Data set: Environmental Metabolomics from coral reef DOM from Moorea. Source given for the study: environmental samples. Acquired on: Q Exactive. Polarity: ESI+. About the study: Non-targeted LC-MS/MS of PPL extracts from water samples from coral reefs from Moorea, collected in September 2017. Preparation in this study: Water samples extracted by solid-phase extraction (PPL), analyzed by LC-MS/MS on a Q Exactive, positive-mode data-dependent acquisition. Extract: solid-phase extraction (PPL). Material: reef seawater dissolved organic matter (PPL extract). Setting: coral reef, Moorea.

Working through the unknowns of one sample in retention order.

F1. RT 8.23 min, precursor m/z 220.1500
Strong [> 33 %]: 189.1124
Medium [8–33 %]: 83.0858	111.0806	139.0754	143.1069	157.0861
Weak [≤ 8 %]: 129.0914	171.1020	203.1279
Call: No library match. Formula: undetermined. By mass alone: 83.0858 C6H11+.

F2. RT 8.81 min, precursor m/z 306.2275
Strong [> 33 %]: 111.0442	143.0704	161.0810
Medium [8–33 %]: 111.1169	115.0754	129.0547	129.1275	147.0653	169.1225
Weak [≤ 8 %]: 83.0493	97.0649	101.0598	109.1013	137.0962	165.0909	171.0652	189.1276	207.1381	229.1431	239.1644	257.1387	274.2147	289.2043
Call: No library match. Tentative formulas, best first: C15H32NO5+ 0.89. Assuming C15H32NO5+: fragments: 239.1644 C14H23O3+, 229.1431 C12H21O4+, 207.1381 C13H19O2+, 161.0810 C7H13O4+, 147.0653 C6H11O4+, 143.0704 C7H11O3+, 129.1275 C8H17O+, 129.0547 C6H9O3+, 115.0754 C6H11O2+, 111.1169 C8H15+, 111.0442 C6H7O2+, 101.0598 C5H9O2+.

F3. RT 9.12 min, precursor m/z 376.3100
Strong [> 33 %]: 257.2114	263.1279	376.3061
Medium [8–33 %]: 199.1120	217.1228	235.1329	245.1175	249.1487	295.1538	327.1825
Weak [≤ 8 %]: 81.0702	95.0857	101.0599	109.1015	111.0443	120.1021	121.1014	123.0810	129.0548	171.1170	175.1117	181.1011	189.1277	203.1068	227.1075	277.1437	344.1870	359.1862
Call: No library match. Formula: undetermined. By mass alone: 171.1170 C13H15+, 129.0548 C6H9O3+, 123.0810 C8H11O+, 121.1014 C9H13+, 120.1021 C5H14NO2+, 111.0443 C6H7O2+, 109.1015 C8H13+, 101.0599 C5H9O2+, 95.0857 C7H11+, 81.0702 C6H9+.

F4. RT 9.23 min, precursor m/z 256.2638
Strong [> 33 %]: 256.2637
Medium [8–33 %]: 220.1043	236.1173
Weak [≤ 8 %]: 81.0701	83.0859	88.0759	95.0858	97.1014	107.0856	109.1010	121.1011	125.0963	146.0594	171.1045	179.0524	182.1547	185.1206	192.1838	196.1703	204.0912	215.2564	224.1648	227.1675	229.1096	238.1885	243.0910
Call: Best ion formula, uncertain: C16H34NO+. This scan alone may not settle the call.

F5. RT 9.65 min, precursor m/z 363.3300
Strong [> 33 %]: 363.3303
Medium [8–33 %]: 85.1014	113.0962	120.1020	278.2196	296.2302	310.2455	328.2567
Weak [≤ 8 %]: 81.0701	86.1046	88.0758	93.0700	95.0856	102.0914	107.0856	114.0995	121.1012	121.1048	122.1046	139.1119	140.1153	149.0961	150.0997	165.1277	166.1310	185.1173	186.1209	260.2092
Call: Best ion formula, uncertain: C20H44NO4+. What was isolated is the M+1 isotope of that ion.

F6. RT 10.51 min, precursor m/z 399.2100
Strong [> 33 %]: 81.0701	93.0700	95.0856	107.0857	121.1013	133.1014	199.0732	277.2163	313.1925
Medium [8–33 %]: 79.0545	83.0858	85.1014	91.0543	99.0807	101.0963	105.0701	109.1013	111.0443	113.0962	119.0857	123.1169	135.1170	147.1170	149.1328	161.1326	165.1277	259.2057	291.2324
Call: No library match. Tentative formulas, best first: C23H31N2O2S+ 0.24; C24H32O3P+ 0.13. By mass alone: 165.1277 C11H17O+, 161.1326 C12H17+, 149.1328 C11H17+, 147.1170 C11H15+, 135.1170 C10H15+, 133.1014 C10H13+, 123.1169 C9H15+, 121.1013 C9H13+, 119.0857 C9H11+, 113.0962 C7H13O+, 111.0443 C6H7O2+, 109.1013 C8H13+, 107.0857 C8H11+, 105.0701 C8H9+, 101.0963 C6H13O+, 99.0807 C6H11O+, 95.0856 C7H11+, 93.0700 C7H9+, 91.0543 C7H7+, 85.1014 C6H13+, 83.0858 C6H11+, 81.0701 C6H9+, 79.0545 C6H7+.

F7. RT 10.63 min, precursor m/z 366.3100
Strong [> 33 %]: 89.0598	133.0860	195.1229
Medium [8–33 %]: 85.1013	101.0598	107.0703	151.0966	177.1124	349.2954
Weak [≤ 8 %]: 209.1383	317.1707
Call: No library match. Formula: undetermined. By mass alone: 151.0966 C6H15O4+, 133.0860 C6H13O3+, 107.0703 C4H11O3+, 101.0598 C5H9O2+, 89.0598 C4H9O2+, 85.1013 C6H13+.

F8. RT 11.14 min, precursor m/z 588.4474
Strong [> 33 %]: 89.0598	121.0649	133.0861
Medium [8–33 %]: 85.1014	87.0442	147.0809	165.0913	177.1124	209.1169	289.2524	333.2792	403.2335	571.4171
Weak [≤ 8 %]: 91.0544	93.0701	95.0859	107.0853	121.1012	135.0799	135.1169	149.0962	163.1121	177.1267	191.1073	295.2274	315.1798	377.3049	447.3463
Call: [M+NH4]+ of C32H58O8; a weak lead is CCCCCCCCCCCCc1ccc(OCCOCCOCCOCCOCCOCCOCCO)cc1 or something close to it.
Peaks: 403.2335: C20H35O8+; 295.2274: C18H31O3+; 289.2524: C20H33O+; 209.1169: C12H17O3+; 165.0913: C10H13O2+; 163.1121: C11H15O+; 149.0962: C10H13O+; 147.0809: C10H11O+; 135.0799: C9H11O+; 121.0649: C8H9O+; 93.0701: C7H9+; 91.0544: C7H7+; 87.0442: C4H7O2+; 85.1014: C6H13+
Structure candidates for C32H58O8 [M+NH4]+, most likely first: CCCCCCCCCCCCc1ccc(OCCOCCOCCOCCOCCOCCOCCO)cc1 0.09; CCCCCCCCCCC(C)c1ccc(OCCOCCOCCOCCOCCOCCOCCO)cc1 (in silico) 0.03; something else 0.88
